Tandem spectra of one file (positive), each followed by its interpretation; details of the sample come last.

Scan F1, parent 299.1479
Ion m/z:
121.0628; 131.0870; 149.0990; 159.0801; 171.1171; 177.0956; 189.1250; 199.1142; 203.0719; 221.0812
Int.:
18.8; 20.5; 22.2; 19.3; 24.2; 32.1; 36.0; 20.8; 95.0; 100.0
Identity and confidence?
Best ion formula, uncertain: C15H23O6+. This ion alone may not settle the call. RT = 3.2 min

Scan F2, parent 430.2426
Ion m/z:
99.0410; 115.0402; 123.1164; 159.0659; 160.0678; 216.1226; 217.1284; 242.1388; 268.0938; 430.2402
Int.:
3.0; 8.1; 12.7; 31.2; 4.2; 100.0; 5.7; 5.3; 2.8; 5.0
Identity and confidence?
[M+H]+ of C21H35NO8, probably COC(=O)CCC(=O)OCCN1C(C)(C)CC(OC(=O)CCC(=O)OC)CC1(C)C. Class: Carboxylic acids and derivatives. RT = 3.3 min.
Peak assignments: 430.2402: C21H36NO8+ (precursor); 242.1388: C12H20NO4+; 216.1226: C10H18NO4+; 159.0659: C7H11O4+ (piece *CCOC(=O)CCC(=O)OC); 123.1164: C9H15+
Candidates for C21H35NO8 [M+H]+, with the chance of each: COC(=O)CCC(=O)OCCN1C(C)(C)CC(OC(=O)CCC(=O)OC)CC1(C)C 78%; something else 22%

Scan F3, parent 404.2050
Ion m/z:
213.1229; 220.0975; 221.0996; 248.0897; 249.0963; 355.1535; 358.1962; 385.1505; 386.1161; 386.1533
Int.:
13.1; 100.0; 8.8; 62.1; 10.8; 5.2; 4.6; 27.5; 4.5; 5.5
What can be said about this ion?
Best ion formula, uncertain: C22H30NO6+. This scan alone may not settle the call. RT = 3.6 min

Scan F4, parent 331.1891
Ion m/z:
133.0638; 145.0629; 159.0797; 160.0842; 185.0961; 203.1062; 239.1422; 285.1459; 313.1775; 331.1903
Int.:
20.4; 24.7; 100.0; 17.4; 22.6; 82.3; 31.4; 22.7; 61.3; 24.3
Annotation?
The ion is C20H27O4+. This scan alone may not settle the call. RT = 4.5 min

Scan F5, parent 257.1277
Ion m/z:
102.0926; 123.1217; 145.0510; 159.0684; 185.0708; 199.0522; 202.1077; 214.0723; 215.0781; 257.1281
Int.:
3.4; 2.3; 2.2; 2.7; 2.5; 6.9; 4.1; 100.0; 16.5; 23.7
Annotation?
The ion is C15H17N2O2+. This scan alone may not settle the call. RT = 3.0 min

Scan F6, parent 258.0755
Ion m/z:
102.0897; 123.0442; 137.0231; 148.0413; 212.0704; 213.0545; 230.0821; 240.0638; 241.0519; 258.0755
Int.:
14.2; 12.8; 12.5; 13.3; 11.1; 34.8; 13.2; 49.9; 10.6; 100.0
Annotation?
Best ion formula, uncertain: C14H12NO4+. This scan alone may not settle the call. RT = 3.3 min

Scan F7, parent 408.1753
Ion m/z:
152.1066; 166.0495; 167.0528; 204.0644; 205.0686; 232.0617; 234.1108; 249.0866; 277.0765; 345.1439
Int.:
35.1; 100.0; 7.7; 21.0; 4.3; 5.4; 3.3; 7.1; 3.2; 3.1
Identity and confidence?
Best ion formula, uncertain: C19H26N3O7+. RT = 3.1 min.
Peak assignments: 249.0866: C12H13N2O4+; 232.0617: C12H10NO4+; 166.0495: C8H8NO3+; 152.1066: C9H14NO+

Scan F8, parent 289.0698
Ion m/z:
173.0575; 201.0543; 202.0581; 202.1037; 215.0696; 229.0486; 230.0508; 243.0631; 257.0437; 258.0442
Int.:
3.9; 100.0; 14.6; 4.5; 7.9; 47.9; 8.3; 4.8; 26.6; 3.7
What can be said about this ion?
Best ion formula, uncertain: C15H13O6+. This scan alone may not settle the call. RT = 4.2 min.
Peak assignments: 257.0437: C14H9O5+ loss of CH4O; 215.0696: C13H11O3+ loss of C2H2O3; 201.0543: C12H9O3+ loss of C3H4O3

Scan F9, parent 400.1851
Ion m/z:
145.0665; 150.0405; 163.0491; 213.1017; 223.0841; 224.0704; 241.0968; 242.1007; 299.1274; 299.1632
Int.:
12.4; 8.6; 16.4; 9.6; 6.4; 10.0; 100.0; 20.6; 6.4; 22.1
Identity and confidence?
C21H26N3O5+; most likely C21H25N3O5 as [M+H]+. No structure assigned. RT = 4.1 min.
Peak assignments: 299.1274: C18H19O4+; 241.0968: C14H13N2O2+; 224.0704: C14H10NO2+; 213.1017: C13H13N2O+; 150.0405: C4H8NO5+

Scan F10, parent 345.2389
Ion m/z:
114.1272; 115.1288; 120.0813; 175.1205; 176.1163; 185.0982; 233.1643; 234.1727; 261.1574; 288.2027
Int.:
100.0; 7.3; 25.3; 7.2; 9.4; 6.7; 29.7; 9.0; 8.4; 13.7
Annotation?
Small ions: 120.0813 C8H10N+, 114.1272 C7H16N+. Tentative formulas, best first: C17H33N2O5+, score 0.09. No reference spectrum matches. RT = 3.4 min

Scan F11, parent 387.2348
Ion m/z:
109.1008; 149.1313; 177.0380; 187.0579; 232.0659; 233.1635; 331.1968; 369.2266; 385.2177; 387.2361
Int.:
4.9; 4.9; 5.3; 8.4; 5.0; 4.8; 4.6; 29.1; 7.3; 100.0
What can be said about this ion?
The ion is C18H36NaO7+. This scan alone may not settle the call. RT = 3.8 min

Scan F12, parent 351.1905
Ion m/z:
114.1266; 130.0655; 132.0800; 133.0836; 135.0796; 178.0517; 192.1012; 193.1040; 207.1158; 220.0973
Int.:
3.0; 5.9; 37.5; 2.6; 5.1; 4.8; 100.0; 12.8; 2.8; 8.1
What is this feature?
Best ion formula, uncertain: C18H27N2O5+. This scan alone may not settle the call. RT = 3.6 min.
Peak assignments: 220.0973: C12H14NO3+; 192.1012: C11H14NO2+; 132.0800: C9H10N+; 130.0655: C9H8N+
Candidates for C18H26N2O5 [M+H]+, with the chance of each: CC(C)CC(NC(=O)C(Cc1ccccc1)NCCC(=O)O)C(=O)O 15%; something else 85%

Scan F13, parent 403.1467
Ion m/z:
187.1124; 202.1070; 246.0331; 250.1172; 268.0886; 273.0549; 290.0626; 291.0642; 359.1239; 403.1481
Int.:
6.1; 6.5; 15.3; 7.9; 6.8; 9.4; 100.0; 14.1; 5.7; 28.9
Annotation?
Best ion formula, uncertain: C21H24FN2O3S+. This scan alone may not settle the call. RT = 3.2 min.
Peak assignments: 403.1481: C21H24FN2O3S+ (precursor); 359.1239: C19H20FN2O2S+ loss of C2H4O; 290.0626: C18H12NOS+; 202.1070: C10H17FNS+
Candidates for C21H23FN2O3S [M+H]+, with the chance of each: O=C(C1Cc2ccccc2CN1S(=O)(=O)c1ccc(F)cc1)N1CCCCC1 32%; something else 68%

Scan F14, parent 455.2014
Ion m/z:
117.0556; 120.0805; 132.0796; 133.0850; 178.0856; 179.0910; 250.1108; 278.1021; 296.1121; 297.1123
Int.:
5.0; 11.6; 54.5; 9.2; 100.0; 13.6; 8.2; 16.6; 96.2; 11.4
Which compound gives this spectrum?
Small ions: 120.0805 C8H10N+, 117.0556 C5H9O3+. No confident formula. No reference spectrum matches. RT = 3.1 min

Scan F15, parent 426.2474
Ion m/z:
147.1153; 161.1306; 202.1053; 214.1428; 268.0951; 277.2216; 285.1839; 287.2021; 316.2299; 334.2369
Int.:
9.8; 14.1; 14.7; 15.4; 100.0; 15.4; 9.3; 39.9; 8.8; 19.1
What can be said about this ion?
C22H36NO7+; most likely C22H35NO7 as [M+H]+. No structure assigned. RT = 4.1 min.
Peak assignments: 334.2369: C20H32NO3+ loss of C2H4O4; 287.2021: C19H27O2+; 285.1839: C19H25O2+; 268.0951: C13H16O6+•

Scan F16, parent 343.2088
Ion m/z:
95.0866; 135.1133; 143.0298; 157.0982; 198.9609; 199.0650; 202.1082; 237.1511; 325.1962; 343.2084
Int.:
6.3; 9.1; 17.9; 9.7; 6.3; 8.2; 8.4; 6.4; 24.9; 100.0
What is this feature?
Best ion formula, uncertain: C16H32NaO6+. This scan alone may not settle the call. RT = 3.7 min

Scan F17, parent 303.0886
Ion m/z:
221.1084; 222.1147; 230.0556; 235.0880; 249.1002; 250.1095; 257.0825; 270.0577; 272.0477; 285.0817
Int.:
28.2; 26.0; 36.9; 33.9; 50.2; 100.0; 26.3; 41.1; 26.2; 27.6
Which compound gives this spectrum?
Precursor loses CH5N to 272.0477. No confident formula. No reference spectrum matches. RT = 3.3 min

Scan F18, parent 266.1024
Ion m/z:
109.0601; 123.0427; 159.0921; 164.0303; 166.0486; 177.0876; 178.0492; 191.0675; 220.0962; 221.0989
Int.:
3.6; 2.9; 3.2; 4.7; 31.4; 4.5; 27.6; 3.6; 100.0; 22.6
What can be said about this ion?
The ion is C13H16NO5+. This scan alone may not settle the call. RT = 3.1 min.
Peak assignments: 220.0962: C12H14NO3+ loss of CH2O2; 178.0492: C9H8NO3+ loss of C4H8O2

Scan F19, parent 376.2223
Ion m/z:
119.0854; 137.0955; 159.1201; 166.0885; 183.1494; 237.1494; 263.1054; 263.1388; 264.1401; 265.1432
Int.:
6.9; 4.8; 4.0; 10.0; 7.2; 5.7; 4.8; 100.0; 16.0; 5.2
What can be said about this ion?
C20H30N3O4+; most likely C20H29N3O4 as [M+H]+. No structure assigned. Class: Carboxylic acids and derivatives. RT = 3.3 min.
Peak assignments: 263.1388: C14H19N2O3+; 237.1494: C14H21O3+; 183.1494: C10H19N2O+; 137.0955: C9H13O+; 119.0854: C9H11+
Candidates for C20H29N3O4 [M+H]+, with the chance of each: Ile-Pro-Phe, CCC(C)C(N)C(=O)N1CCCC1C(=O)NC(Cc1ccccc1)C(=O)O 37%; Leu-Pro-Phe, CC(C)CC(N)C(=O)N1CCCC1C(=O)NC(Cc1ccccc1)C(=O)O 14%; CC(C)CC(N)C(=O)N1CCC(C(=O)NC(C(=O)O)c2ccccc2)CC1 5%; something else 44%

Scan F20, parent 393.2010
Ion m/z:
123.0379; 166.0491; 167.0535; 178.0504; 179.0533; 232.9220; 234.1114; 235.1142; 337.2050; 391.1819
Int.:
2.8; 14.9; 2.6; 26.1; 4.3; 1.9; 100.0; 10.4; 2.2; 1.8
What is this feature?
C20H29N2O6+; most likely C20H28N2O6 as [M+H]+. No structure assigned. This scan alone may not settle the call. RT = 3.8 min.
Peak assignments: 178.0504: C9H8NO3+

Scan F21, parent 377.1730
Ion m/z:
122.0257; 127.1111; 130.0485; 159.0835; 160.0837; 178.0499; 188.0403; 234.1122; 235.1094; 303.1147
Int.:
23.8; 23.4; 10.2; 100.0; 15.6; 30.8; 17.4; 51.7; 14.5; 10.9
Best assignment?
No confident formula. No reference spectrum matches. RT = 3.5 min

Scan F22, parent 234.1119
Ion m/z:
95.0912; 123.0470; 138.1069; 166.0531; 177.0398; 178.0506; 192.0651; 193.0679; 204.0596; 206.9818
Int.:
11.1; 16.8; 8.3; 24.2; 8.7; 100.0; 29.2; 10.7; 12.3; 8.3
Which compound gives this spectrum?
Best ion formula, uncertain: C13H16NO3+. RT = 3.6 min.
Peak assignments: 192.0651: C10H10NO3+ loss of C3H6; 178.0506: C9H8NO3+ loss of C4H8

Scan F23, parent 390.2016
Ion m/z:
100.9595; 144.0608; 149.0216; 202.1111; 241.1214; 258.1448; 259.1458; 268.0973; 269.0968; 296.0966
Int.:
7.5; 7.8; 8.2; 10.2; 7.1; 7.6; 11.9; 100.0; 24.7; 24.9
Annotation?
No confident formula. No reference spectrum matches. RT = 4.3 min

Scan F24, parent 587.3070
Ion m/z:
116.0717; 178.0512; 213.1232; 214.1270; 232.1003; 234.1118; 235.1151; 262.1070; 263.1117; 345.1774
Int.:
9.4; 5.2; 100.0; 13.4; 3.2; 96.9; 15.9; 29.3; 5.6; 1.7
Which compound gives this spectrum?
Best ion formula, uncertain: C30H43N4O8+. This ion alone may not settle the call. RT = 4.0 min.
Peak assignments: 262.1070: C14H16NO4+; 213.1232: C10H17N2O3+; 116.0717: C5H10NO2+

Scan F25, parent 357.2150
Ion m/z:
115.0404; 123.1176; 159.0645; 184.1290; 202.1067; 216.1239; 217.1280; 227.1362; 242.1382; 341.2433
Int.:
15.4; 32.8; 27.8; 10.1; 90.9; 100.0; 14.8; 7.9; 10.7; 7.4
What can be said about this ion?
Probably not a sample metabolite as such: magnesium adduct ion, MgC17H34N2O2Cl+. RT = 3.3 min

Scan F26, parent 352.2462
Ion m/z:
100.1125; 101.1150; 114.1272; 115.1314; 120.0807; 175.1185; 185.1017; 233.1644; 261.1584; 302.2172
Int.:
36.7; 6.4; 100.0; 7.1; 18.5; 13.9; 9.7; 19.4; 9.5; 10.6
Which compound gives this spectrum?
Best ion formula, uncertain: C20H34NO4+. This scan alone may not settle the call. RT = 3.6 min

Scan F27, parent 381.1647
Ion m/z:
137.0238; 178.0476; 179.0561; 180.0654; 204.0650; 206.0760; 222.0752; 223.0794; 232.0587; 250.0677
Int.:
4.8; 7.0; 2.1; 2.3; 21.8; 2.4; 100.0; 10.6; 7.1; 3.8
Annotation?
C18H25N2O7+; most likely C18H24N2O7 as [M+H]+. No structure assigned. RT = 3.2 min.
Peak assignments: 222.0752: C11H12NO4+; 204.0650: C11H10NO3+; 137.0238: C7H5O3+

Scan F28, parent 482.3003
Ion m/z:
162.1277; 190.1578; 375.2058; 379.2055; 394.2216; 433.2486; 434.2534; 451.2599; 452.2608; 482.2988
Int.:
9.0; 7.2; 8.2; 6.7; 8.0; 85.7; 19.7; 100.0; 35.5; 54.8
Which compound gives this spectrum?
Precursor loses CH5N to 451.2599. Small ions: 162.1277 C11H16N+. No confident formula. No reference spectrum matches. RT = 4.0 min

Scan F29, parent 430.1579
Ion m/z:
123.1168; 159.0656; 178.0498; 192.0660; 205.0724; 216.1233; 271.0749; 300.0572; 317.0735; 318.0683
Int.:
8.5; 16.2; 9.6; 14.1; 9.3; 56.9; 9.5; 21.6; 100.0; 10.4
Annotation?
C19H25N3NaO7+; most likely C19H25N3O7 as [M+Na]+. No structure assigned. This ion alone may not settle the call. RT = 3.1 min.
Peak assignments: 317.0735: C13H14N2NaO6+; 216.1233: C10H18NO4+; 192.0660: C10H10NO3+; 178.0498: C9H8NO3+; 159.0656: C7H11O4+; 123.1168: C9H15+

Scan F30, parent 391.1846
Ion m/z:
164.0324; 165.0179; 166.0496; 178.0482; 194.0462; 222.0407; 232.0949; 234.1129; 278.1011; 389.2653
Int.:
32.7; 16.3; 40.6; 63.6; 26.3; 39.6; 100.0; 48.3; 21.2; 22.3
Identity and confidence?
Best ion formula, uncertain: C20H27N2O6+. RT = 4.0 min.
Peak assignments: 234.1129: C13H16NO3+; 222.0407: C10H8NO5+; 194.0462: C9H8NO4+; 166.0496: C8H8NO3+; 165.0179: C8H5O4+

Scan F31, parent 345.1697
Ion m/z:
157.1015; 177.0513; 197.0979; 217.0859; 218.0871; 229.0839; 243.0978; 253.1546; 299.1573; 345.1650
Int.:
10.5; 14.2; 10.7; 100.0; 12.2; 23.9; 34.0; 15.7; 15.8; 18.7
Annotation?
The ion is C20H25O5+. This scan alone may not settle the call. RT = 4.5 min

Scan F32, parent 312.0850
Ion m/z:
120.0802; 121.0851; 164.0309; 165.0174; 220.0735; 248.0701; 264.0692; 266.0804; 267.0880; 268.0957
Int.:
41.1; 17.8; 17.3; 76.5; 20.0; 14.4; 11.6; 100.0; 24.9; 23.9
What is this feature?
C17H14NO5+; most likely C17H13NO5 as [M+H]+. No structure assigned. RT = 3.8 min

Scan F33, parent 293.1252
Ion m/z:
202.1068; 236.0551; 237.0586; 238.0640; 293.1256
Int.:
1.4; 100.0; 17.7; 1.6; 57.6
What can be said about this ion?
[M+Na]+ of C16H18N2O2, probably Quinolactacin A, CCC(C)C1N=C(O)c2c1n(C)c1ccccc1c2=O. RT = 3.4 min.
Peak assignments: 293.1256: C16H18N2NaO2+ (precursor); 236.0551: C12H9N2NaO2+•
Candidates for C16H18N2O2 [M+Na]+, with the chance of each: Quinolactacin A, CCC(C)C1N=C(O)c2c1n(C)c1ccccc1c2=O 74%; Quinolactacin E, CC(C)CC1NC(=O)c2c1n(C)c1ccccc1c2=O 4%; something else 22%

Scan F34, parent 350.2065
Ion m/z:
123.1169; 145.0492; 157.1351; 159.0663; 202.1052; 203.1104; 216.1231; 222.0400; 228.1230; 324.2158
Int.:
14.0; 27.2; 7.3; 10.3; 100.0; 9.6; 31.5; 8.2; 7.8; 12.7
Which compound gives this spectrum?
Best ion formula, uncertain: C18H28N3O4+. This scan alone may not settle the call. Much of the strong signal is not assigned to this ion. RT = 3.1 min

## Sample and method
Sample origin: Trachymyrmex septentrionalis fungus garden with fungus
Instrument: maXis
Run details: method: C18 reverse phase, ESI positive, maXis Q-TOF; strain: JKS1884; material: fungus garden; extract: dichloromethane-methanol 2:1
Data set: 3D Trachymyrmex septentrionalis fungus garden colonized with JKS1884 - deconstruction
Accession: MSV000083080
